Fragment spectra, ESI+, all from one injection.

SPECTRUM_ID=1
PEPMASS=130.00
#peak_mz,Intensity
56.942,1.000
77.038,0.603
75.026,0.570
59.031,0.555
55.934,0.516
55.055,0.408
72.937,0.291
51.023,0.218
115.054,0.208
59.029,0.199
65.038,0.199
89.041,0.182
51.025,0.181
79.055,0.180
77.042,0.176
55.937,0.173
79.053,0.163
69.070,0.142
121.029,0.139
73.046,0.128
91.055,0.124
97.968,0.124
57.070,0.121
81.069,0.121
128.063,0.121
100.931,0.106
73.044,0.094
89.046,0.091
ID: No confident formula. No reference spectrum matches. It comes off at 12.1 min.

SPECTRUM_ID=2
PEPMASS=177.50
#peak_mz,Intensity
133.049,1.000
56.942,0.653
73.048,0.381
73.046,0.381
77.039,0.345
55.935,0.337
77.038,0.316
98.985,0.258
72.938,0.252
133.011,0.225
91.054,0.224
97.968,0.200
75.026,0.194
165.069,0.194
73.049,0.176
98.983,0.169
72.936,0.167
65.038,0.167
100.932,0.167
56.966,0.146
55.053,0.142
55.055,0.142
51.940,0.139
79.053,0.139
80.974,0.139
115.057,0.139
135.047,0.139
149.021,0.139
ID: No confident formula. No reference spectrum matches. It comes off at 12.1 min.

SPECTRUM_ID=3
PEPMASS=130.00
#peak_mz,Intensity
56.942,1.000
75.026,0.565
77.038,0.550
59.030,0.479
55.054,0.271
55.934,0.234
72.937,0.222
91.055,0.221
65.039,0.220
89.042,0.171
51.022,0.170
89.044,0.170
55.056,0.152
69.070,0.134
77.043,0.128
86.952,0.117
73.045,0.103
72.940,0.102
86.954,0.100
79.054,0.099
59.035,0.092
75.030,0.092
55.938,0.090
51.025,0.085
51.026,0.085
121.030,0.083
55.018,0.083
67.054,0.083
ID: No confident formula. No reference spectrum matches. It comes off at 12.2 min.

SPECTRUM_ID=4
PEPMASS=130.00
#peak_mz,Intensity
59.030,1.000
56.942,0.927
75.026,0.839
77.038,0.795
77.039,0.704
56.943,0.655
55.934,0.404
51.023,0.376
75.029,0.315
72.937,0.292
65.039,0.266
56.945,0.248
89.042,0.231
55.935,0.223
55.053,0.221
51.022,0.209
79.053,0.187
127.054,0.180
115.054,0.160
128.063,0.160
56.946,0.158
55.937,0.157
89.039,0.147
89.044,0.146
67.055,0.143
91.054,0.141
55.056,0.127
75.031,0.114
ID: No confident formula. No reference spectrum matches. It comes off at 12.2 min.

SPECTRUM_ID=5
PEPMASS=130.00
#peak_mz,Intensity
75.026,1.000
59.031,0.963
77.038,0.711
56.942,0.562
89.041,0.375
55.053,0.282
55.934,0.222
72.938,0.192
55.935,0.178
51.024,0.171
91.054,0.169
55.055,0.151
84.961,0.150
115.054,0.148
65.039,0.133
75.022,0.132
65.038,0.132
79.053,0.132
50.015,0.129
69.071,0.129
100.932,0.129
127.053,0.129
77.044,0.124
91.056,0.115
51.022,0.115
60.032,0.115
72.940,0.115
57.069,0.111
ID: No confident formula. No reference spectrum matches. It comes off at 12.1 min.

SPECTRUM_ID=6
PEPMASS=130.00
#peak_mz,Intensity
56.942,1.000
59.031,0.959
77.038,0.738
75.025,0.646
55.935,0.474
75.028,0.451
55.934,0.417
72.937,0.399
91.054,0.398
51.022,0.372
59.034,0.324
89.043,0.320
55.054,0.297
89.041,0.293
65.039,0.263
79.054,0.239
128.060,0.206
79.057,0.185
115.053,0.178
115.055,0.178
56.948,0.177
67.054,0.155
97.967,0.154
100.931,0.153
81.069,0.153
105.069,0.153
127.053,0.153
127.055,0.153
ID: No confident formula. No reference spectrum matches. It comes off at 12.1 min.

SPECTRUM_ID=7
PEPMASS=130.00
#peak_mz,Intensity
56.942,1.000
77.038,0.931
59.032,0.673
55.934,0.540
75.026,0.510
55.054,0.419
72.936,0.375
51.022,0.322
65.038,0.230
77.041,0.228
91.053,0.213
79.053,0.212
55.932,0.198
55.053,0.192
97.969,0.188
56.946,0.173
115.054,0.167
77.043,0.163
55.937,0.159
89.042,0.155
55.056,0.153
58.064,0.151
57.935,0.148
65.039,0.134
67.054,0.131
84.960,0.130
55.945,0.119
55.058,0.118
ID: No confident formula. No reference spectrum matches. It comes off at 12.0 min.

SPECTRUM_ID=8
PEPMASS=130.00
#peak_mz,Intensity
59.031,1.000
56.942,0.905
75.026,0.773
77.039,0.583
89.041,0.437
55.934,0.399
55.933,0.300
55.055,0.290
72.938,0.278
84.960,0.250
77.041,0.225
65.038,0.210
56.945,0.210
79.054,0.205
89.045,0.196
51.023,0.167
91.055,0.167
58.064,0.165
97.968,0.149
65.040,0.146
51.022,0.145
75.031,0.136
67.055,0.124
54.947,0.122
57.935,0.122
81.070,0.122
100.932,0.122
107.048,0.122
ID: No confident formula. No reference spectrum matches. It comes off at 12.2 min.

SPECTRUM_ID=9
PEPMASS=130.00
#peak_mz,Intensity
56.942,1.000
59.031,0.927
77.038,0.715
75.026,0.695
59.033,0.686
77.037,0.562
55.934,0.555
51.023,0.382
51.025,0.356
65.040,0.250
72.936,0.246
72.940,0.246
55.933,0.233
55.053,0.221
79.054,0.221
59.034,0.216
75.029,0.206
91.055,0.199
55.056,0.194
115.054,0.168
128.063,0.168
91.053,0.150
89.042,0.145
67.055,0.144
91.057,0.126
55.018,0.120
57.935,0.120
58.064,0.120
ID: No confident formula. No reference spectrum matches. It comes off at 12.1 min.

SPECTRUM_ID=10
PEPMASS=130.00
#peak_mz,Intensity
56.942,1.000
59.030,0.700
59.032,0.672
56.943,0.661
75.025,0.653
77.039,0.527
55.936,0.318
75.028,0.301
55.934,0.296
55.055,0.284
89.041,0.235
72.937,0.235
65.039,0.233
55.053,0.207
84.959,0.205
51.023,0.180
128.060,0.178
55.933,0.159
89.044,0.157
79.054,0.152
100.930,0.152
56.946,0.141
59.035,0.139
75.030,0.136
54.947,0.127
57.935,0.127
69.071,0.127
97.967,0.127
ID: No confident formula. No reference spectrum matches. It comes off at 12.1 min.

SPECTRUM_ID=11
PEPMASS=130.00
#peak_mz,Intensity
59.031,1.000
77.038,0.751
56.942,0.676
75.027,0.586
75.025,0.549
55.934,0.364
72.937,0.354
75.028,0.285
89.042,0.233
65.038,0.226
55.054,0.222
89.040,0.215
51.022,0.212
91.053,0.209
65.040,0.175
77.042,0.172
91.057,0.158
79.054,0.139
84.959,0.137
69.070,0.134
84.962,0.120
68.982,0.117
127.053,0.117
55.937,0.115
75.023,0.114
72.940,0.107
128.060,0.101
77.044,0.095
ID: No confident formula. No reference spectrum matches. It comes off at 12.0 min.

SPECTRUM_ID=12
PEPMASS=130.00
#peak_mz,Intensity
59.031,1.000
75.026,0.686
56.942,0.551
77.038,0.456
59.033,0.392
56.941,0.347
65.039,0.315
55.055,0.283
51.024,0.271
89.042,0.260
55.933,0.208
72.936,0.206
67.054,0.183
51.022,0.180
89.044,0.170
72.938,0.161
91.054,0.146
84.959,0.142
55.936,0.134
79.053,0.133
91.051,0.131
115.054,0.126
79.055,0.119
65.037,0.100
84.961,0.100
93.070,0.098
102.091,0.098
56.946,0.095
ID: No confident formula. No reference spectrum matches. It comes off at 12.1 min.

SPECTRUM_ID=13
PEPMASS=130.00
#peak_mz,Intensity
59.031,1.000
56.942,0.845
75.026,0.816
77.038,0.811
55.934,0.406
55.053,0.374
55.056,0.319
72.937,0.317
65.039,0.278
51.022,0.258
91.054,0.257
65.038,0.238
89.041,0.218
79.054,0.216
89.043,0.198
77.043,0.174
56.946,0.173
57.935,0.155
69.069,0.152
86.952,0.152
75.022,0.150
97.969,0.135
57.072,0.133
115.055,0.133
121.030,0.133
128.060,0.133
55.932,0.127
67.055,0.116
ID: No confident formula. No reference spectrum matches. It comes off at 12.0 min.

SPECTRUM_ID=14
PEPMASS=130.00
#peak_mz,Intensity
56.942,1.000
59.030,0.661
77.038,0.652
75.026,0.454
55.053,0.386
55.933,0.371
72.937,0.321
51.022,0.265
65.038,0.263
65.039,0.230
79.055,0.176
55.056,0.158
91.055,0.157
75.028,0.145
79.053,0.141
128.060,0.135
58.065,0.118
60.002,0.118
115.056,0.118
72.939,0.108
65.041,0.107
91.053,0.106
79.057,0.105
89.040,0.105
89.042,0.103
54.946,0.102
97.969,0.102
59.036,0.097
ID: No confident formula. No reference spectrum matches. It comes off at 12.0 min.

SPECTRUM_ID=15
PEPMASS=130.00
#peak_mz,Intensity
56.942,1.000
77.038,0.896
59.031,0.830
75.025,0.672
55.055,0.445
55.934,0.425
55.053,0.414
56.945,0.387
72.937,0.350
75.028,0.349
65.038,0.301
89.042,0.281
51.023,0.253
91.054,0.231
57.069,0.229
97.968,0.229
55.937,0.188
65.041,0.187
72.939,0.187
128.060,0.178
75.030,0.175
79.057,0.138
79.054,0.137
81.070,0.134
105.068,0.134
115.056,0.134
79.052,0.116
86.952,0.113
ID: No confident formula. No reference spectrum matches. It comes off at 12.0 min.

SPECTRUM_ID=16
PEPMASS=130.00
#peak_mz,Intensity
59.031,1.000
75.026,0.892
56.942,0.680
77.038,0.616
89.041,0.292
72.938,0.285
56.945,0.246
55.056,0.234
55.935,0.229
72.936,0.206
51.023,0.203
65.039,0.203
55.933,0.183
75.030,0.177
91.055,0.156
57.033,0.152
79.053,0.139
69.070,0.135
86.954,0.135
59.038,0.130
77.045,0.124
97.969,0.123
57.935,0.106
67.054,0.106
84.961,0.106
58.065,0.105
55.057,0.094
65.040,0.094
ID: No confident formula. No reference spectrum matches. It comes off at 12.1 min.

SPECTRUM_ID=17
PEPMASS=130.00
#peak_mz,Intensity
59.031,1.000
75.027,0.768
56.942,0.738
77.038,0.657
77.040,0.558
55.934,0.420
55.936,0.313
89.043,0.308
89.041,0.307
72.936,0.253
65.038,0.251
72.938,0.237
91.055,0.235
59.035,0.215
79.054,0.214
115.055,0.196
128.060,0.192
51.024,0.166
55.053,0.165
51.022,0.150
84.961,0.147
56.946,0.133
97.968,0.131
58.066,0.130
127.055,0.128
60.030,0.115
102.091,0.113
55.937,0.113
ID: No confident formula. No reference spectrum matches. It comes off at 12.1 min.

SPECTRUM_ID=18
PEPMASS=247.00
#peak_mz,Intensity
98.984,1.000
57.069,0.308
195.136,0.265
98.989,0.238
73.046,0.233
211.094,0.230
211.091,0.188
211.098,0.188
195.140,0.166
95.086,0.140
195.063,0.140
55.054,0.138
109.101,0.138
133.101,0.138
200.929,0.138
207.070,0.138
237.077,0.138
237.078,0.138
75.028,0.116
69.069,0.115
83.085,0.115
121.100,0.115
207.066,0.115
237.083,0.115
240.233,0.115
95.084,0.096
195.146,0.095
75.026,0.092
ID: By mass alone: 55.054 C4H7+. No confident formula. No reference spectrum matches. It comes off at 12.1 min.

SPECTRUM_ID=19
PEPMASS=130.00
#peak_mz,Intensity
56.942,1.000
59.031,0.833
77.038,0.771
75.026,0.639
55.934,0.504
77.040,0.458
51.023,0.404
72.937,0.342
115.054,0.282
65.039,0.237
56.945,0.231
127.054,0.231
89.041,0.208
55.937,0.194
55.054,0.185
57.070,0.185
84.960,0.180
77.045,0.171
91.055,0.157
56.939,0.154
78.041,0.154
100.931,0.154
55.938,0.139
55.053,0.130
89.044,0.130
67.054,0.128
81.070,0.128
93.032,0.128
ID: No confident formula. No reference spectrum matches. It comes off at 12.2 min.

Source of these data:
Run type: blank
Method: in-house method, reversed-phase LC-HRMS
MassIVE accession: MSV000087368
